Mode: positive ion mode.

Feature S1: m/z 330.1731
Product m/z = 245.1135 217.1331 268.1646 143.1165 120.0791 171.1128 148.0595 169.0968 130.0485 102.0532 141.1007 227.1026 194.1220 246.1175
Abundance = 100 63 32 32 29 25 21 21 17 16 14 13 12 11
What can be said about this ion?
Small ions: 102.0532 C4H8NO2+. Retention time: 4.6 min.

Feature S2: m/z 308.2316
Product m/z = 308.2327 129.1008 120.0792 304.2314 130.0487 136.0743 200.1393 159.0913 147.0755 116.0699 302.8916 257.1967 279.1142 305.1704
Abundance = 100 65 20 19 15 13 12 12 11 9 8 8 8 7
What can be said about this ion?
Small ions: 116.0699 C5H10NO2+. Formula candidates: C17H30N3O2+, score 0.13. Retention time: 4.7 min.

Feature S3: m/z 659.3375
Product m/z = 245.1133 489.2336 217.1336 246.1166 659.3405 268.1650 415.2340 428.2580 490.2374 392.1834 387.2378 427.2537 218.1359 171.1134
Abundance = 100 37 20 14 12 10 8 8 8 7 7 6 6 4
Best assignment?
[M+H]+ of C32H46N6O9; probably CC(NC(=O)C(N)C(C)C)C(=O)N1CCCC1C(=O)NC(Cc1ccccc1)C(=O)N1CCCC1C(=O)NC(CCC(=O)O)C(=O)O or a near isomer. Likely class: Carboxylic acids and derivatives. (p = 0.79). Retention time: 4.7 min.
Structure candidates for C32H46N6O9 [M+H]+, most likely first: CC(NC(=O)C(N)C(C)C)C(=O)N1CCCC1C(=O)NC(Cc1ccccc1)C(=O)N1CCCC1C(=O)NC(CCC(=O)O)C(=O)O, p=79%; not listed, p=21%

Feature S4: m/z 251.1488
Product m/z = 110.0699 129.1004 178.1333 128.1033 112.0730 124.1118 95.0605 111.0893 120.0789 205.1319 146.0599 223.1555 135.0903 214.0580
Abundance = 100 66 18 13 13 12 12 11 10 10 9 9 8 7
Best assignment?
Small ions: 124.1118 C8H14N+, 95.0605 C5H7N2+. Formula candidates: C12H19N4O2+, score 0.24. Retention time: 4.7 min.

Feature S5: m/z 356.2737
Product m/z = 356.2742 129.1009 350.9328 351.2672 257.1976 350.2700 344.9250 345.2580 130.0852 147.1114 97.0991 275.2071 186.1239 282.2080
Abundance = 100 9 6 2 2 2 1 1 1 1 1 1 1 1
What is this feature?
Small ions: 97.0991 C7H13+. Retention time: 4.8 min.

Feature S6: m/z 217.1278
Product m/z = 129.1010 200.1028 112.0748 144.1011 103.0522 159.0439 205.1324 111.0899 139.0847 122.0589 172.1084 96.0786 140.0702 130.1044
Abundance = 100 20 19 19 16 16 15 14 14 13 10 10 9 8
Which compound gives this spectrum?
Peaks explained: 200.1028 C8H14N3O3+, 129.1010 C6H13N2O+. Ion formula probably C8H17N4O3+. (p = 0.70). Retention time: 5.0 min.

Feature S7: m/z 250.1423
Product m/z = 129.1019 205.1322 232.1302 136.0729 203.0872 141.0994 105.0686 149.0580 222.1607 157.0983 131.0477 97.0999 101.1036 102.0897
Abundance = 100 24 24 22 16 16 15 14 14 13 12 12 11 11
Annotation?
Neutral losses: H2O to 232.1302. Fragment formulas: 232.1302 C14H18NO2+, 136.0729 C8H10NO+. Ion formula probably C14H20NO3+. Much of the strong signal is not assigned to this ion. Retention time: 5.0 min.

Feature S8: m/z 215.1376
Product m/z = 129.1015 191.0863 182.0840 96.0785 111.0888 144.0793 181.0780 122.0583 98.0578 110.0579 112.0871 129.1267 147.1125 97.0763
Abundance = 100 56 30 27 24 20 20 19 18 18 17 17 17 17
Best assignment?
Small ions: 97.0763 C5H9N2+. Retention time: 5.1 min.

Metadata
Organism or sample type: Xenorhabdus
Acquired on: impact
Preparation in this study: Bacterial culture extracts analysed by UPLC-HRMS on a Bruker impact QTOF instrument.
Study: Xenorhabdus Photorhabdus GoetheUni
